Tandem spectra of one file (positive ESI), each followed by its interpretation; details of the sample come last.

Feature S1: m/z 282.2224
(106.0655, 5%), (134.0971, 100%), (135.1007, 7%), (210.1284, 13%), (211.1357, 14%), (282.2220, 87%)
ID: [M+H]+ of C20H27N; best candidate, uncertain: N-phenyl-4-(2,4,4-trimethylpentan-2-yl)aniline, CC(C)(C)CC(C)(C)c1ccc(Nc2ccccc2)cc1. Class: Benzene and substituted derivatives. (p = 0.58). Retention 8.5 min.
Ranked candidates for C20H27N [M+H]+: N-phenyl-4-(2,4,4-trimethylpentan-2-yl)aniline, CC(C)(C)CC(C)(C)c1ccc(Nc2ccccc2)cc1: 58%; DBDPA, CC(C)(C)c1ccc(Nc2ccc(C(C)(C)C)cc2)cc1: 10%; 4-(2-methylheptan-2-yl)-N-phenylaniline, CCCCCC(C)(C)c1ccc(Nc2ccccc2)cc1: 6%; none of these: 26%

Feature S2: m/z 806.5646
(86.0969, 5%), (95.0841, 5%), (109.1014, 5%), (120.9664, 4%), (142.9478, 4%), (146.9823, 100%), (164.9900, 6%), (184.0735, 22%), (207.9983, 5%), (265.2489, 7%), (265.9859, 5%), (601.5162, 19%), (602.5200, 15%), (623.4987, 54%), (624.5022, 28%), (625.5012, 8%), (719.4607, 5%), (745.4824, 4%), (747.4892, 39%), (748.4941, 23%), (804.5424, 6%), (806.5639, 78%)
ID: Tentative composition C44H82NNaO8P+. Class: Glycerophospholipids. (p = 0.74). Retention 8.6 min.

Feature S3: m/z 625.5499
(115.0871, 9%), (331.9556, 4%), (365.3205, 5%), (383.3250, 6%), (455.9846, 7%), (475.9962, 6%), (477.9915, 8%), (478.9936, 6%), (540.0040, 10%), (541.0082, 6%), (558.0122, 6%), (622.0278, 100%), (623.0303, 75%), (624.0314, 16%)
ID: Fragment formulas: 383.3250 C22H43N2O3+, 365.3205 C22H41N2O2+, 115.0871 C5H11N2O+. The ion is C37H73N2O5+. Some main peaks are unassigned, so the spectrum may be mixed. Retention 8.5 min.

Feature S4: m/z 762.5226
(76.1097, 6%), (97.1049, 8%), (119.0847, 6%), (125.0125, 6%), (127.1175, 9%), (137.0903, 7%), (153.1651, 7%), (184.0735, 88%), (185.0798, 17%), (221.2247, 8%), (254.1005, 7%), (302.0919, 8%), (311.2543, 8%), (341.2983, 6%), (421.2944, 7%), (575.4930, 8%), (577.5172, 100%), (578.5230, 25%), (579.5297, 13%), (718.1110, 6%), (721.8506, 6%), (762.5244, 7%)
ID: Main product ions: 421.2944 C25H41O5+, 221.2247 C16H29+, 184.0735 C5H15NO4P+. C40H77NO10P+; most likely C40H76NO10P as [M+H]+. No structure assigned. Class: Glycerophospholipids. (p = 0.88). Retention 7.6 min.

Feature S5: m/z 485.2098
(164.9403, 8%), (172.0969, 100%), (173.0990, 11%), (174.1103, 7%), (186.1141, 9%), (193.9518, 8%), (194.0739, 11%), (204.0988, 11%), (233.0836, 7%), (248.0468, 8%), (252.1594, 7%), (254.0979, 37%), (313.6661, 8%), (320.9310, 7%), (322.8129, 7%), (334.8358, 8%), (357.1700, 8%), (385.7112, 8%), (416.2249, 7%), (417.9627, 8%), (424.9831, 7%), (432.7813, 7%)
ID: Tentative composition C20H34N2NaO10+. This scan alone may not settle the call. (p = 0.87). Retention 3.0 min.
Ranked candidates for C10H17NO5 [2M+Na]+: 2-[acetyl(2-acetyloxyethyl)amino]ethyl acetate, CC(=O)OCCN(CCOC(C)=O)C(C)=O: 30%; none of these: 70%

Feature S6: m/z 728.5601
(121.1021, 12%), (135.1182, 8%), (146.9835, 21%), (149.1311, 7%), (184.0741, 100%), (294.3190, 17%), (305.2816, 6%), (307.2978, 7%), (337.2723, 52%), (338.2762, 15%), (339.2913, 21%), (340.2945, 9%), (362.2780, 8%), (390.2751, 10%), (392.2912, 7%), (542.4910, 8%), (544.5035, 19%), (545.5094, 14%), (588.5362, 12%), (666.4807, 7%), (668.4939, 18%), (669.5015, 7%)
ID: Fragments: 588.5362 C38H70NO3+, 339.2913 C21H39O3+, 337.2723 C21H37O3+, 294.3190 C20H40N+, 146.9835 C4H4O4P+, 121.1021 C9H13+. C41H79NO7P+; most likely C41H78NO7P as [M+H]+. No structure assigned. Class: Glycerophospholipids. (p = 0.75). Retention 8.1 min.

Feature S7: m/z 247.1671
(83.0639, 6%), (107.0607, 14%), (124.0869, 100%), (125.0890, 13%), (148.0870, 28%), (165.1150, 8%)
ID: Tentative composition C12H19N6+. (p = 0.74). Retention 8.9 min.

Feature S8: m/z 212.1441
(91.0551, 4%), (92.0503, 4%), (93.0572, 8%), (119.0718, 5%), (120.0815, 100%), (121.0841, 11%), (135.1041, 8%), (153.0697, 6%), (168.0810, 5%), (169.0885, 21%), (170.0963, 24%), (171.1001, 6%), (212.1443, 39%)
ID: [M+H]+ of C15H17N; best candidate, uncertain: N-phenyl-4-propan-2-ylaniline, CC(C)c1ccc(Nc2ccccc2)cc1. Class: Benzene and substituted derivatives. (p = 0.66). Retention 7.2 min.
Ranked candidates for C15H17N [M+H]+: N-phenyl-4-propan-2-ylaniline, CC(C)c1ccc(Nc2ccccc2)cc1: 66%; none of these: 34%

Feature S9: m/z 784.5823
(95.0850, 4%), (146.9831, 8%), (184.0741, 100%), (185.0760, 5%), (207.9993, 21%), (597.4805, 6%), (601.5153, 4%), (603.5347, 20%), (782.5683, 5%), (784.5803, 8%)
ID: C44H83NO8P+; most likely C44H82NO8P as [M+H]+. No structure assigned. Class: Glycerophospholipids. (p = 0.92). Retention 8.1 min.

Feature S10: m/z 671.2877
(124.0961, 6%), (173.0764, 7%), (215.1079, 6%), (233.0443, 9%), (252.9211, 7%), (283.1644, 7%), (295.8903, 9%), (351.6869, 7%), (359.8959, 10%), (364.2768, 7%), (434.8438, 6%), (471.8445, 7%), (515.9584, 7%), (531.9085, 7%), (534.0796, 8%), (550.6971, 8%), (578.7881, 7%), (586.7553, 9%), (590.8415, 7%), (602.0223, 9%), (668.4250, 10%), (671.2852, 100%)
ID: The ion is C30H48NaO15+. This ion alone may not settle the call. Retention 5.5 min.

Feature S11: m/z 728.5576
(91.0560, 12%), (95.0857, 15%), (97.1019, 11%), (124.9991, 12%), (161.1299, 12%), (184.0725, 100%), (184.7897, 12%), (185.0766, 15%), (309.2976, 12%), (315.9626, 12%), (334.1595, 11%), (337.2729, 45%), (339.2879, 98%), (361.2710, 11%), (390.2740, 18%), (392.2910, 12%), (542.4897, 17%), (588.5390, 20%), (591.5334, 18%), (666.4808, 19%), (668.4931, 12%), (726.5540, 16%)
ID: Main product ions: 339.2879 C21H39O3+, 337.2729 C21H37O3+, 184.0725 C5H15NO4P+. Tentative composition C41H79NO7P+. Class: Glycerophospholipids. (p = 0.75). Retention 7.8 min.

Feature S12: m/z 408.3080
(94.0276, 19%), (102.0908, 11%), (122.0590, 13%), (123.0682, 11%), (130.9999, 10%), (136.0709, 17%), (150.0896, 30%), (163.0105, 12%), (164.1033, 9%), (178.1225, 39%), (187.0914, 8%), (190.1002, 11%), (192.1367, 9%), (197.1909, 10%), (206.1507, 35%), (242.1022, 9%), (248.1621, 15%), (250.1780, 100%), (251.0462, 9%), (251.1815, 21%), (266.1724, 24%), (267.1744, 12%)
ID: Formula candidates: C24H42NO4+ (74% of fragment height). If right, neutral C24H41NO4, [M+H]+. Retention 8.5 min.

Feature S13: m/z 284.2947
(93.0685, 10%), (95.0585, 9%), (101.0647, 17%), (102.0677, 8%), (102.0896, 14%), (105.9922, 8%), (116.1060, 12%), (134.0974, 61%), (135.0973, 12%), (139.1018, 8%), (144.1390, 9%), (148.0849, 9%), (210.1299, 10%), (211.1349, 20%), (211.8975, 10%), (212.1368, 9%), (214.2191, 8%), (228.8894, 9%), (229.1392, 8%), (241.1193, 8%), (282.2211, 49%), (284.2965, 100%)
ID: Tentative composition C18H38NO+. Retention 8.8 min.

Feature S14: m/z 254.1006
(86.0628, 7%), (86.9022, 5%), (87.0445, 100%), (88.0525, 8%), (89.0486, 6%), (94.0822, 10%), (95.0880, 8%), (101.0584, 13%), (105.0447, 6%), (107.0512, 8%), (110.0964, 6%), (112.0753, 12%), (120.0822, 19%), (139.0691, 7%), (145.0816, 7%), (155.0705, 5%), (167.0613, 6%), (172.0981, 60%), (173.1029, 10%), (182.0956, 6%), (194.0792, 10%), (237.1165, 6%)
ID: Formula candidates: C12H16NO5+ (70% of fragment height). Low-mass fragments fit 87.0445 C4H7O2+. Retention 9.2 min.

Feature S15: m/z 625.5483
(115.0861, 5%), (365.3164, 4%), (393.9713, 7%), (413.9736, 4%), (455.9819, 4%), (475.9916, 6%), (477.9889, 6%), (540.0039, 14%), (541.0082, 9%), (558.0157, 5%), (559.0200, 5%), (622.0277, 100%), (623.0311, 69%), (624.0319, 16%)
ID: The ion is C37H73N2O5+. Some main peaks are unassigned, so the spectrum may be mixed. Retention 8.5 min.

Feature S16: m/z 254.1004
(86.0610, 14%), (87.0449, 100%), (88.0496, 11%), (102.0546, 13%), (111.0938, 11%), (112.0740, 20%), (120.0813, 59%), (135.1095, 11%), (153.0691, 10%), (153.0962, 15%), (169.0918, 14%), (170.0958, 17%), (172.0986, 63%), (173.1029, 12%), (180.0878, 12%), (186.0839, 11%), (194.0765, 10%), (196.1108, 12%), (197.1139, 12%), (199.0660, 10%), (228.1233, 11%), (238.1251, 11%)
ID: Formula candidates: C12H16NO5+ (60% of fragment height). Low-mass fragments fit 102.0546 C4H8NO2+, 87.0449 C4H7O2+, 86.0610 C4H8NO+. Retention 8.2 min.

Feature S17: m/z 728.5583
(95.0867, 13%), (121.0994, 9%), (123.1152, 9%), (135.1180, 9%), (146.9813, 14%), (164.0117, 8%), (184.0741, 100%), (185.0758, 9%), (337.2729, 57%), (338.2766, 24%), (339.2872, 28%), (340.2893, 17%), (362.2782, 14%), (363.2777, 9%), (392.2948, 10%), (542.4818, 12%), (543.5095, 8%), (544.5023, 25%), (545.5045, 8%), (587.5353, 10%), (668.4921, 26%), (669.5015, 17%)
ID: Tentative composition C41H79NO7P+. Class: Glycerophospholipids. (p = 0.75). Retention 8.1 min.

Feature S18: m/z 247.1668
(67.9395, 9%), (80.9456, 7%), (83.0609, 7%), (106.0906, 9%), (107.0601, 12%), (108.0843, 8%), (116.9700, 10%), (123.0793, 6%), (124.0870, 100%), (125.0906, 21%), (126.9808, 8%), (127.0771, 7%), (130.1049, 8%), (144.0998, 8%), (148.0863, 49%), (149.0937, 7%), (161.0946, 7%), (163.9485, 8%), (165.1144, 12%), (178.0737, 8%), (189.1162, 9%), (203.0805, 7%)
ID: Tentative composition C12H19N6+. This scan alone may not settle the call. (p = 0.84). Retention 7.2 min.

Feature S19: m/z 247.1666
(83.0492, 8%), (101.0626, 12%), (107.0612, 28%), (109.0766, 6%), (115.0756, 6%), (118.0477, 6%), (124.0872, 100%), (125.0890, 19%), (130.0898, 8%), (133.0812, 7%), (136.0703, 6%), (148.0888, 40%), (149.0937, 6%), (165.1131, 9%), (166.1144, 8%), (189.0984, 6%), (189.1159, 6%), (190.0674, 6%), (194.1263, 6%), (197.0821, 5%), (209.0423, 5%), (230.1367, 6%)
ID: Tentative composition C16H23O2+. This scan alone may not settle the call. (p = 0.88). Retention 7.8 min.

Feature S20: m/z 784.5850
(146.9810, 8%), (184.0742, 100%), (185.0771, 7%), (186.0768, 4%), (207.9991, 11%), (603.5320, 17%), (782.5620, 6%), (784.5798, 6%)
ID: Likely the lipid PC 36:3 (C44H82NO8P, [M+H]+). (p = 0.82). Retention 8.3 min.

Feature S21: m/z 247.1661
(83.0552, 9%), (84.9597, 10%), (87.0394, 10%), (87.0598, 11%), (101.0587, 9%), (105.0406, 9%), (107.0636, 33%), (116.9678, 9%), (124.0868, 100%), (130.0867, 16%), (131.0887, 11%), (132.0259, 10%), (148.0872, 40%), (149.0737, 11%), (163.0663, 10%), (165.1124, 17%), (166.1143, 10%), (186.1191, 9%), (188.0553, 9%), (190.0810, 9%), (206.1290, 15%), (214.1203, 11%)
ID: Tentative composition C12H19N6+. This scan alone may not settle the call. (p = 0.83). Retention 6.7 min.

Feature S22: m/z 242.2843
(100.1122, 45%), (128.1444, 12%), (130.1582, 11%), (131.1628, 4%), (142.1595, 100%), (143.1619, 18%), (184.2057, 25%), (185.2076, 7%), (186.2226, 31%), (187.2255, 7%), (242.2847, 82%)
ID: [M]+ of C16H36N; best candidate, uncertain: Tetrabutylammonium, CCCC[N+](CCCC)(CCCC)CCCC. Class: Organonitrogen compounds. (p = 0.53). Retention 4.8 min.
Ranked candidates for C16H36N [M]+: Tetrabutylammonium, CCCC[N+](CCCC)(CCCC)CCCC: 53%; none of these: 47%

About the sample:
Mass spectrometer: maXis
Study design: Background analysis of catchall buccal swabs, run without human sample material, to characterise chemical background from the swab itself. Swab extracts and zero-volume injections were analysed by positive-mode LC-MS/MS.
This injection: method: C18 reversed phase, positive mode, LC-MS/MS, maXis Impact; run type: blank
Study: Swab background analysis of catchall buccal swabs
